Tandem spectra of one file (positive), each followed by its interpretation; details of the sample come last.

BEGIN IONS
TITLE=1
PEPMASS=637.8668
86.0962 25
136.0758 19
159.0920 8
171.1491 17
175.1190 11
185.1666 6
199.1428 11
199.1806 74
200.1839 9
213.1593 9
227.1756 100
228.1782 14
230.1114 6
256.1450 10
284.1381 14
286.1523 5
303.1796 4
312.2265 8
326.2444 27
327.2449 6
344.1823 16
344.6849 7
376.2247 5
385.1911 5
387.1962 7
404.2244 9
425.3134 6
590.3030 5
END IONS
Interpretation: Small ions: 171.1491 C9H19N2O+, 136.0758 C8H10NO+, 86.0962 C5H12N+. Commonly read as 136.0758 (tyrosine immonium), 86.0962 (leucine or isoleucine immonium), though other structures fit. Eluted at 3.9 min.

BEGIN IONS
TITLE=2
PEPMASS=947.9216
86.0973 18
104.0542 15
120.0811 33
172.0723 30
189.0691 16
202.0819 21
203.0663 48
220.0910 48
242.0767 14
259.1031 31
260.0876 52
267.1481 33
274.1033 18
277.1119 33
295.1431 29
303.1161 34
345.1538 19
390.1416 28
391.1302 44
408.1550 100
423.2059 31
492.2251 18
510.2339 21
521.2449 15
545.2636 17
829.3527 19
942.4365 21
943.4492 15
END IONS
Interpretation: Small ions: 120.0811 C8H10N+. Commonly read as 120.0811 (phenylalanine immonium), though other structures fit. Eluted at 4.1 min.

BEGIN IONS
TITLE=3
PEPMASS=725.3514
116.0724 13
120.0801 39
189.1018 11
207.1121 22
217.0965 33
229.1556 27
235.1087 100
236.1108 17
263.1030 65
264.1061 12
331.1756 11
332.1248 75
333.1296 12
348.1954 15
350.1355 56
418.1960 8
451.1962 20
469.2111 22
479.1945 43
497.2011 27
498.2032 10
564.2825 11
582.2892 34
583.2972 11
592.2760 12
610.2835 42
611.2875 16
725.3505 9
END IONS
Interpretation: Ion C36H49N6O10+, likely [M+H]+ of C36H48N6O10; structure open. Eluted at 4.2 min.

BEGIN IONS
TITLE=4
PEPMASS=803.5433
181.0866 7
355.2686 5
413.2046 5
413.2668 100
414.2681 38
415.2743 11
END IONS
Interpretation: Ion formula C48H76NaO8+; adduct and structure open. A better scan would help confirm this. Eluted at 5.5 min.

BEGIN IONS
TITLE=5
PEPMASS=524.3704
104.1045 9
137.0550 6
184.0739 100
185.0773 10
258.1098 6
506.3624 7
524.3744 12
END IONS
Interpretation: Ion formula C26H55NO7P+; adduct and structure open. Likely class: Glycerophospholipids. A better scan would help confirm this. Eluted at 7.2 min.

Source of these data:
Source: Acinonyx jubatus
MS platform: maXis
Run details: health: healthy; method: C18 positive ESI maXis; time: revert; material: feces
Study: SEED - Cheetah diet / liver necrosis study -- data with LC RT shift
